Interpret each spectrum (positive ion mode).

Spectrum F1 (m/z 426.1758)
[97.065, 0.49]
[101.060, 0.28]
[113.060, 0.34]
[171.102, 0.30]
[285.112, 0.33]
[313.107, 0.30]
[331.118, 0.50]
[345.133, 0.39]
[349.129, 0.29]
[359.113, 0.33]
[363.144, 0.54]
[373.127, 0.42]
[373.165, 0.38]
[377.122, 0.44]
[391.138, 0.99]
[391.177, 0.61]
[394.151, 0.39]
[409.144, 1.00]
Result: Likely formula C20H24O9 ([M+NH4]+, ion C20H28NO9+). (p = 0.94). RT = 4.8 min.
Peak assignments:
391.138: C20H23O8+
377.122: C19H21O8+
373.127: C20H21O7+
363.144: C19H23O7+
359.113: C19H19O7+
349.129: C18H21O7+
345.133: C19H21O6+
331.118: C18H19O6+
313.107: C18H17O5+
285.112: C17H17O4+
171.102: C9H15O3+
113.060: C6H9O2+
101.060: C5H9O2+
97.065: C6H9O+

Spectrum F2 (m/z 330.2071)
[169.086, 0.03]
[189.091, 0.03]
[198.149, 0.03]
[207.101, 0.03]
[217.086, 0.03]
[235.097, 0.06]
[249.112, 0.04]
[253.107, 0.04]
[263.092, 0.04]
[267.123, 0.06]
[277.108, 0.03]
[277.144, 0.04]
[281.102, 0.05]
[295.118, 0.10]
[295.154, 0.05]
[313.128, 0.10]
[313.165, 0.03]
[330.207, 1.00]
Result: Best ion formula, uncertain: C20H28NO3+. RT = 4.8 min

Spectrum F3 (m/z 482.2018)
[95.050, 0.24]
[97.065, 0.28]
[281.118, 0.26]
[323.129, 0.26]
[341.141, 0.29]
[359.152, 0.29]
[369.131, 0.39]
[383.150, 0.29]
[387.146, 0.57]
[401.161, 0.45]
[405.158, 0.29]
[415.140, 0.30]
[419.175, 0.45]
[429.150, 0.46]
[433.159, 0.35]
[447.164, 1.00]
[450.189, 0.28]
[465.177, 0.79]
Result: Best ion formula, uncertain: C23H32NO10+. A better scan would help confirm this. (p = 0.62). RT = 4.8 min.
Peak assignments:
465.177: C23H29O10+
447.164: C23H27O9+
415.140: C22H23O8+
401.161: C22H25O7+
383.150: C22H23O6+
323.129: C20H19O4+
97.065: C6H9O+
95.050: C6H7O+

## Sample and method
Listed for the study as a whole: environmental samples, Synechococcus
Mass spectrometer: Q Exactive
Sample metadata: material: marine DOM extract only; method: positive mode, Q Exactive, MS2 DDA
Title: DOM LCMS Interlab Ring Trial - Lab 2
